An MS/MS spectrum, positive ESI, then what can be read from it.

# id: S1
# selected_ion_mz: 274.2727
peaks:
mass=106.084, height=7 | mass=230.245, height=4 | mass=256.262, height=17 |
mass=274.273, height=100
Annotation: Ion C16H36NO2+, likely [M+H]+ of C16H35NO2; structure open. Eluted at 5.3 min.
Possible structures (probability): Palmitic acid, CCCCCCCCCCCCCCCC(=O)O as [M+NH4]+: 0.08; Lauryldiethanolamine, CCCCCCCCCCCCN(CCO)CCO as [M+H]+: 0.06; something else: 0.86
Annotated peaks: 274.273: C16H36NO2+ precursor; 256.262: C16H34NO+ loss of H2O; 230.245: C14H32NO+ loss of C2H4O; 106.084: C4H12NO2+

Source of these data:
Mass spectrometer: Q Exactive
Study design: Example urine metabolomics data from children, used for a qiime2 workshop.
Run type: blank
Method: Q Exactive, LC-MS/MS
Title: Qiime2 Metabolomics Workshop Lab
Tags: qiime2, example data
